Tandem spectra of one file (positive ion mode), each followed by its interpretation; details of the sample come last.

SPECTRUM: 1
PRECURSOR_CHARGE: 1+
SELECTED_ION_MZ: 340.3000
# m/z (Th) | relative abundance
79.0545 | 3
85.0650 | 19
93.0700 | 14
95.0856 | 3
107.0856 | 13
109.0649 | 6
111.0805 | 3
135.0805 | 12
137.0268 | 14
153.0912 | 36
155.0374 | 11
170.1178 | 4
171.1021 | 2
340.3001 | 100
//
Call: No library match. Formula: undetermined. Small ions: 135.0805 C9H11O+, 111.0805 C7H11O+, 109.0649 C7H9O+, 107.0856 C8H11+, 95.0856 C7H11+, 93.0700 C7H9+, 85.0650 C5H9O+, 79.0545 C6H7+. RT = 597 s

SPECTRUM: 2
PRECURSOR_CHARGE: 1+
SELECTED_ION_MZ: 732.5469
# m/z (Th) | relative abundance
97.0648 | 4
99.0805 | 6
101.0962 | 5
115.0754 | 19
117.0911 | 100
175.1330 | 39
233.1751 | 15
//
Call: [M+NH4]+ of C36H74O13, probably PPG (12), CC(O)COC(C)COC(C)COC(C)COC(C)COC(C)COC(C)COC(C)COC(C)COC(C)COC(C)COC(C)CO. Estimated probability 0.89. RT = 597 s.
Candidates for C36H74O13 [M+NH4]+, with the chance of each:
- PPG (12), CC(O)COC(C)COC(C)COC(C)COC(C)COC(C)COC(C)COC(C)COC(C)COC(C)COC(C)COC(C)CO: 89%
- something else: 11%
Assigned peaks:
- 97.0648 = C6H9O+
- 99.0805 = C6H11O+
- 101.0962 = C6H13O+
- 115.0754 = C6H11O2+
- 117.0911 = C6H13O2+
- 175.1330 = C9H19O3+
- 233.1751 = C12H25O4+

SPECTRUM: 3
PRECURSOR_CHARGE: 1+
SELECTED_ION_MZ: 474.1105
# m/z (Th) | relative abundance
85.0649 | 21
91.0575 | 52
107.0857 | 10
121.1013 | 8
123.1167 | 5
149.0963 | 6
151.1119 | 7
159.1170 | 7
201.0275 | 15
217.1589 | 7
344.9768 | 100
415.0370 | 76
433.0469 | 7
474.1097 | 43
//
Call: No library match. Formula: undetermined. Losses from the precursor: C3H9N to 415.0370. Small ions: 159.1170 C12H15+, 151.1119 C10H15O+, 149.0963 C10H13O+, 123.1167 C9H15+, 107.0857 C8H11+, 85.0649 C5H9O+. RT = 597 s

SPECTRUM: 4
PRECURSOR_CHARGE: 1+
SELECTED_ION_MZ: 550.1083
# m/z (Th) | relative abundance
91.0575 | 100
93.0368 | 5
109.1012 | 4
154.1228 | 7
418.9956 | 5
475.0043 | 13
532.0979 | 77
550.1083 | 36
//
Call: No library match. Tentative formulas, best first: C28H25NO7PS+ 0.60; C17H28NO17S+ 0.18. Top candidate: [M+H]+ of C28H24NO7PS. Under C28H25NO7PS+: peaks explained: 532.0979 C28H23NO6PS+, 109.1012 C8H13+, 93.0368 C3H9OS+, 91.0575 C4H11S+. Losses from the precursor: H2O to 532.0979. RT = 598 s

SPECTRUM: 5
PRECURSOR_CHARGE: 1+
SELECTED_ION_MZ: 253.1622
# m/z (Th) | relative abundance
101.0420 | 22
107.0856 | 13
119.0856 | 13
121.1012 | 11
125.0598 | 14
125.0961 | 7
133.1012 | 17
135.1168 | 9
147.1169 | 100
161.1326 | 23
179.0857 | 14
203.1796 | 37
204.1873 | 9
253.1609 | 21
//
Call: Ion formula probably C15H25OS+. Estimated probability 0.75. RT = 598 s.
Assigned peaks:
- 101.0420 = C5H9S+
- 107.0856 = C8H11+
- 119.0856 = C9H11+
- 125.0961 = C8H13O+
- 133.1012 = C10H13+
- 135.1168 = C10H15+
- 147.1169 = C11H15+
- 161.1326 = C12H17+ (loss of C3H8OS)
- 203.1796 = C15H23+ (loss of H2OS)
- 253.1609 = C15H25OS+ (precursor)

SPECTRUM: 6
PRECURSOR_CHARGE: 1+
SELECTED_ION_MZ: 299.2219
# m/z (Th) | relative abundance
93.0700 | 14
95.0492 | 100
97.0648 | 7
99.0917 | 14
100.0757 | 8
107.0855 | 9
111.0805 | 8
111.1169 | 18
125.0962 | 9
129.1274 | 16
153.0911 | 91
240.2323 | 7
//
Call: Ion C17H31O4+, likely [M+H]+ of C17H30O4; structure open. Estimated probability 0.70. RT = 598 s.
Assigned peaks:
- 93.0700 = C7H9+
- 95.0492 = C6H7O+
- 97.0648 = C6H9O+
- 107.0855 = C8H11+
- 111.0805 = C7H11O+
- 111.1169 = C8H15+
- 125.0962 = C8H13O+
- 129.1274 = C8H17O+
- 153.0911 = C9H13O2+

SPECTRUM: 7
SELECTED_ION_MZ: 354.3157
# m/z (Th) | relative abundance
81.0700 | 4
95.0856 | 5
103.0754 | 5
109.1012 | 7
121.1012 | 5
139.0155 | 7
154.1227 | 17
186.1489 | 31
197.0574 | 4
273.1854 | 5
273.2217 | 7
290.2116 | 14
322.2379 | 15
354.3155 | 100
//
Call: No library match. Formula: undetermined. Small ions: 154.1227 C9H16NO+, 109.1012 C8H13+, 103.0754 C5H11O2+, 95.0856 C7H11+, 81.0700 C6H9+. RT = 598 s

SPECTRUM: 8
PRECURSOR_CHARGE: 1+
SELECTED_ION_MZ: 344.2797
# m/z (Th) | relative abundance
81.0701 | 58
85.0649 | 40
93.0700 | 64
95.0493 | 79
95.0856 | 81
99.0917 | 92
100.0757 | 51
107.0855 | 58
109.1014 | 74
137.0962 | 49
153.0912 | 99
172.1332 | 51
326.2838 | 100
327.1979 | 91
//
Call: Ion formula probably C19H38NO4+. Another ion of the same compound would help confirm this. Estimated probability 0.80. RT = 599 s.
Assigned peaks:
- 81.0701 = C6H9+
- 85.0649 = C5H9O+
- 93.0700 = C7H9+
- 95.0493 = C6H7O+
- 95.0856 = C7H11+
- 107.0855 = C8H11+
- 109.1014 = C8H13+
- 137.0962 = C9H13O+
- 153.0912 = C9H13O2+
- 172.1332 = C9H18NO2+

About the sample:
Source given for the study: environmental samples
Mass spectrometer: Q Exactive
Study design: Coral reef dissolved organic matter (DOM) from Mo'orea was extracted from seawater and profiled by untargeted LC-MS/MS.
Method: Q Exactive LC-MS/MS, PPL extract
Material: seawater DOM (PPL extract)
Setting: coral reef, Mo'orea
Project: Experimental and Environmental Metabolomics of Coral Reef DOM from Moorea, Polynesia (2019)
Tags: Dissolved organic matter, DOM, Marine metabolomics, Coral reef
